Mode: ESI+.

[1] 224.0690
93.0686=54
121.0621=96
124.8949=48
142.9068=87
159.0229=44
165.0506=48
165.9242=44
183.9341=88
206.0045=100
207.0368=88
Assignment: Likely inorganic or metal-containing ion. This scan alone may not settle the call. Confidence 0.77. It comes off at 0.2 min.

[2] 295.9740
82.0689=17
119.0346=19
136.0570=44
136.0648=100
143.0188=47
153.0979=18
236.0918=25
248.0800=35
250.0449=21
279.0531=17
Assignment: Unassigned. It comes off at 0.6 min.

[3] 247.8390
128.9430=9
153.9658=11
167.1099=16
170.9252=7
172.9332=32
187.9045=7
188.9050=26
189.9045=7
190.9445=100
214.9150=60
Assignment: Likely inorganic or metal-containing ion. Confidence 0.65. It comes off at 0.4 min.

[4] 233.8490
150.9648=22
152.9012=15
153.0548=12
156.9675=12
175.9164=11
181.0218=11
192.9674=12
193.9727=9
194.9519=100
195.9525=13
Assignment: Tentative composition C4BrCl2NNa+. Much of the strong signal is not assigned to this ion. It comes off at 0.1 min.

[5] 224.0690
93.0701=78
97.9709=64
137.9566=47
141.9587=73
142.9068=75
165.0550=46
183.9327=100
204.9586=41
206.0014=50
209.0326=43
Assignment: Likely inorganic or metal-containing ion. This scan alone may not settle the call. Confidence 0.77. It comes off at 0.2 min.

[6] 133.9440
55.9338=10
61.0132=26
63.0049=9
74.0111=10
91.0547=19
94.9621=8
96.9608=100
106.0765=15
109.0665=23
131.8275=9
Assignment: Likely inorganic or metal-containing ion. This scan alone may not settle the call. Confidence 0.72. It comes off at 0.1 min.

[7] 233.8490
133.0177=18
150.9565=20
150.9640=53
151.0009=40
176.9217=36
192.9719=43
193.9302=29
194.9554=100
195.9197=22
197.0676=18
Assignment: Tentative composition C4BrCl2NNa+. Much of the strong signal is not assigned to this ion. It comes off at 0.1 min.

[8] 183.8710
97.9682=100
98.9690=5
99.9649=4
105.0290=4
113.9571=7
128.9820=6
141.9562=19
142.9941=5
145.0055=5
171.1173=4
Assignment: Likely inorganic or metal-containing ion. Confidence 0.80. It comes off at 0.2 min.

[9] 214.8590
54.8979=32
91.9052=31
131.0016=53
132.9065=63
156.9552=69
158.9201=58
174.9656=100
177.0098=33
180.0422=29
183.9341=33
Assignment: Likely inorganic or metal-containing ion. Confidence 0.65. It comes off at 0.4 min.

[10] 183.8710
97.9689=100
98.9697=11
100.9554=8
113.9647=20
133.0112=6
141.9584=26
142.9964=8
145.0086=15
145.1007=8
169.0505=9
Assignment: Likely inorganic or metal-containing ion. Confidence 0.80. It comes off at 0.2 min.

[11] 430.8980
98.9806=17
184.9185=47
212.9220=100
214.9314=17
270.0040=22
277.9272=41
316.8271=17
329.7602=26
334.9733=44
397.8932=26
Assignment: Likely inorganic or metal-containing ion. Confidence 0.65. It comes off at 0.5 min.

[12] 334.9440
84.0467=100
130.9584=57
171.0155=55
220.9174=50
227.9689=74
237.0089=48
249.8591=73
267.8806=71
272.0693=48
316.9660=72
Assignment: Likely inorganic or metal-containing ion. Confidence 0.65. It comes off at 0.5 min.

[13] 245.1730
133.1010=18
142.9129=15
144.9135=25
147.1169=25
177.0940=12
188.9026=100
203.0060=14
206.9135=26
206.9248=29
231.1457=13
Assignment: Not annotated. It comes off at 0.1 min.

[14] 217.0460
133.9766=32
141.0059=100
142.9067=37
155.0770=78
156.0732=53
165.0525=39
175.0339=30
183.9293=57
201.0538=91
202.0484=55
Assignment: Tentative composition C6H6N6NaO2+. This scan alone may not settle the call. It comes off at 0.3 min.

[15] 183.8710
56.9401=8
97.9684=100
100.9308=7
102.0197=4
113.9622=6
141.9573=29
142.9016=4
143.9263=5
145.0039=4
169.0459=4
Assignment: Likely inorganic or metal-containing ion. Confidence 0.80. It comes off at 0.2 min.

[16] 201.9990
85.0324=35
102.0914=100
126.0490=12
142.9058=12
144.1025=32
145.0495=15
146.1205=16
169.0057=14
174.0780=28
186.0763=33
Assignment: Not annotated. It comes off at 0.6 min.

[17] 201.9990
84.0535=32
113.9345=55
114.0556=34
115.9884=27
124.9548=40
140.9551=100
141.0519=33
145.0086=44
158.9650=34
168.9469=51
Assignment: Unknown. It comes off at 0.5 min.

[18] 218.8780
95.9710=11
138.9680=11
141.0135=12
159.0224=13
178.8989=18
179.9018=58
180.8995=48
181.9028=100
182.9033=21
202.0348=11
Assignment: Likely inorganic or metal-containing ion. Confidence 0.65. It comes off at 0.4 min.

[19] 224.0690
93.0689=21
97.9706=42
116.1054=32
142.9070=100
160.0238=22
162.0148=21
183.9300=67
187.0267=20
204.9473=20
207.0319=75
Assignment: Likely inorganic or metal-containing ion. This scan alone may not settle the call. Confidence 0.76. It comes off at 0.2 min.

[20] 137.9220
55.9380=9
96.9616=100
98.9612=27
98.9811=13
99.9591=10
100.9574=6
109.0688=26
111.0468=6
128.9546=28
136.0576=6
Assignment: Likely inorganic or metal-containing ion. Confidence 0.65. It comes off at 0.1 min.

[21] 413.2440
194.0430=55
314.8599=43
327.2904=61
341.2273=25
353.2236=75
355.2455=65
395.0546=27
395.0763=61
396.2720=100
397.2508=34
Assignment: Precursor loses C2H4O2 to 353.2236. It comes off at 0.2 min.

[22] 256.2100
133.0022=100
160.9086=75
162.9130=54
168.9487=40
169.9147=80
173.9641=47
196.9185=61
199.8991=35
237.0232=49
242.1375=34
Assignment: Unassigned. It comes off at 0.2 min.

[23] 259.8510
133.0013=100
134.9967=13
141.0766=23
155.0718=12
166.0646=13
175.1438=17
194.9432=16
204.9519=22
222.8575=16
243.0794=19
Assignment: Not annotated. It comes off at 0.2 min.

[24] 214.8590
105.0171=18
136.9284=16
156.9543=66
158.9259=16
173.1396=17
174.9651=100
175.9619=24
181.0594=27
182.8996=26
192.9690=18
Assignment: Likely inorganic or metal-containing ion. Confidence 0.65. It comes off at 0.4 min.

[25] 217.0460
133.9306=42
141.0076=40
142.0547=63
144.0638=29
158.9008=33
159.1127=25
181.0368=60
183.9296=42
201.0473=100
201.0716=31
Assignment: Tentative composition C6H6N6NaO2+. This scan alone may not settle the call. Much of the strong signal is not assigned to this ion. It comes off at 0.3 min.

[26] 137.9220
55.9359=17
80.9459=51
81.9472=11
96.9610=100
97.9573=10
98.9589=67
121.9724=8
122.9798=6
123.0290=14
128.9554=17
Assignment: Likely inorganic or metal-containing ion. Confidence 0.80. It comes off at 0.1 min.

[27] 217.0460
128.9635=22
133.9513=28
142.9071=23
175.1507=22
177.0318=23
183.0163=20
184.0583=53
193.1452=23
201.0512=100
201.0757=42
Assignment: Tentative composition C6H6N6NaO2+. This scan alone may not settle the call. Much of the strong signal is not assigned to this ion. It comes off at 0.3 min.

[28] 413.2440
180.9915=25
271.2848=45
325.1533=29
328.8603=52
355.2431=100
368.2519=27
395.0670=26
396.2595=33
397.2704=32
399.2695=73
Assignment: Tentative composition C24H33N2O4+. Much of the strong signal is not assigned to this ion. It comes off at 0.2 min.

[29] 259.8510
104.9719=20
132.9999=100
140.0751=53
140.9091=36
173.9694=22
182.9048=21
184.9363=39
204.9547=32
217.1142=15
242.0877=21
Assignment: No annotation. It comes off at 0.2 min.

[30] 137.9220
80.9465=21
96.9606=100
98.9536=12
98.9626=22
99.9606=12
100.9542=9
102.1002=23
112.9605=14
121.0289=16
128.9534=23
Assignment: Likely inorganic or metal-containing ion. Confidence 0.65. It comes off at 0.1 min.

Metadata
Species: Lecanicillium psalliotae
Acquired on: Xevo TQ MS
Strain: H35
Medium: brown rice
Title: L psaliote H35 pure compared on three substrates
